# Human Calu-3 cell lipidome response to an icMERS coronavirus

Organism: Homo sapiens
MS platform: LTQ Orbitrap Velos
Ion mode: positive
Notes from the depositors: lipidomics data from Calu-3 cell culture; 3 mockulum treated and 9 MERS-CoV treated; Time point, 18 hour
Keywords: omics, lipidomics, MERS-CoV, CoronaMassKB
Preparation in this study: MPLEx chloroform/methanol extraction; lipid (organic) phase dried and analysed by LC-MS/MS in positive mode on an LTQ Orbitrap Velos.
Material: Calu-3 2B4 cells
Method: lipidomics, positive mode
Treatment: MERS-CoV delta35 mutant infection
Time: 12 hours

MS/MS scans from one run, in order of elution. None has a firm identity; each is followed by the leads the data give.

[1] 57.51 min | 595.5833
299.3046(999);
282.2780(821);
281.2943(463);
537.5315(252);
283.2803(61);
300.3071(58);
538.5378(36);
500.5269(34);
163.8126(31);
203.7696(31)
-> Formula candidates: C36H75N4O2+ (score 0.26, explains 64%).

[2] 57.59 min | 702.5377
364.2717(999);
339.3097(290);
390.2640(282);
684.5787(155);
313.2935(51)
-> Best ion formula, uncertain: C39H77NO7P+.

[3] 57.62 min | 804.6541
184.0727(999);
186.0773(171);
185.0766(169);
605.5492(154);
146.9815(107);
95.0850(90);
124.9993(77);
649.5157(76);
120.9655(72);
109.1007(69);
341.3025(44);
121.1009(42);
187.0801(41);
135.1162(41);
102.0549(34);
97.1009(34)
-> Small ions: 109.1007 C8H13+, 95.0850 C7H11+.

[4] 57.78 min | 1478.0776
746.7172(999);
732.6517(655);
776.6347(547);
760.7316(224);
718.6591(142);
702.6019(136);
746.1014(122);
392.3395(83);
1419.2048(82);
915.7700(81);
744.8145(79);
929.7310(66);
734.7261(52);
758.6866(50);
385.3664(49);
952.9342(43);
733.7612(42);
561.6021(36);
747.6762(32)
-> Best ion formula, uncertain: C82H156N2NaO14P2+. This ion alone may not settle the call. Some main peaks are unassigned, so the spectrum may be mixed.

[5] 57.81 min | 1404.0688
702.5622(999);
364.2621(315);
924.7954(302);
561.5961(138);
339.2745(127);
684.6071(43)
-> Best ion formula, uncertain: C78H153N2O14P2+. This ion alone may not settle the call. Some main peaks are unassigned, so the spectrum may be mixed.

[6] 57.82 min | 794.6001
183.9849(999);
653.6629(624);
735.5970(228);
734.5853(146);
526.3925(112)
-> Best ion formula, uncertain: C46H85NO7P+. Some main peaks are unassigned, so the spectrum may be mixed.

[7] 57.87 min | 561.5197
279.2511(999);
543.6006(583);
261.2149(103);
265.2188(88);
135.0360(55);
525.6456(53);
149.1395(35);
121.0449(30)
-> Best ion formula, uncertain: C37H69O3+. A better scan would help confirm this. Some main peaks are unassigned, so the spectrum may be mixed.

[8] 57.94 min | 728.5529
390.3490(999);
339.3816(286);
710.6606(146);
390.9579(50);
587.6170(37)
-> Tentatively the lipid PE O-36:3 (C41H78NO7P, [M+H]+). A better scan would help confirm this.

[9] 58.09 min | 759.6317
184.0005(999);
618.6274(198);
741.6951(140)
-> Probably PE-Cer 41:1;O2, C43H87N2O6P, as [M+H]+.
Assigned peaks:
  184.0005 = C3H7NO6P+

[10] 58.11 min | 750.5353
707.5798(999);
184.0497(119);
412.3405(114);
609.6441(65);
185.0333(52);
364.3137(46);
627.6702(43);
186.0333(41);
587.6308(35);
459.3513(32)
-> Ion formula C41H78NNaO7P+; adduct and structure open. A better scan would help confirm this. Some main peaks are unassigned, so the spectrum may be mixed.

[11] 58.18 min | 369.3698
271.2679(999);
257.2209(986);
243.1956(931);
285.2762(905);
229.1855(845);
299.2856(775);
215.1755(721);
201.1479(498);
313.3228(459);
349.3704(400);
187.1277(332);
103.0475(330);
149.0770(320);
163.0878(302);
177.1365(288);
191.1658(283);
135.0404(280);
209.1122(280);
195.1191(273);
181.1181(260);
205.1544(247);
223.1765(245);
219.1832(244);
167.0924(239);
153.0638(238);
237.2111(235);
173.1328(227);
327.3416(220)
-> Best ion formula, uncertain: C24H49O2+. A better scan would help confirm this. Some main peaks are unassigned, so the spectrum may be mixed.

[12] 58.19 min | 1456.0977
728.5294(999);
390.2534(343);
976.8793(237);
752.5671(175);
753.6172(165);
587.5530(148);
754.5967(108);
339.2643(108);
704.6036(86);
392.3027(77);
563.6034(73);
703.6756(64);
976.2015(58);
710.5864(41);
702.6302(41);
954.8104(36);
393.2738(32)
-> Best ion formula, uncertain: C82H157N2O14P2+. This ion alone may not settle the call. Some main peaks are unassigned, so the spectrum may be mixed.

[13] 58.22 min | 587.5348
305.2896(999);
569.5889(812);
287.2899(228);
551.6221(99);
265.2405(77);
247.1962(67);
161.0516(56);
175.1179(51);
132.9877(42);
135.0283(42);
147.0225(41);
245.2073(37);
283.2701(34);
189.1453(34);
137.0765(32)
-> Best ion formula, uncertain: C39H71O3+. A better scan would help confirm this. Some main peaks are unassigned, so the spectrum may be mixed.

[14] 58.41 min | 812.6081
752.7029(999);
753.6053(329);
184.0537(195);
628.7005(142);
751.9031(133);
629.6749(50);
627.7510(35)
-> Best ion formula, uncertain: C44H88NNaO8P+. Some main peaks are unassigned, so the spectrum may be mixed.

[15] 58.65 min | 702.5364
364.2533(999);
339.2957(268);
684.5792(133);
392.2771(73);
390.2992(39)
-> Ion formula C39H77NO7P+; adduct and structure open. A better scan would help confirm this.
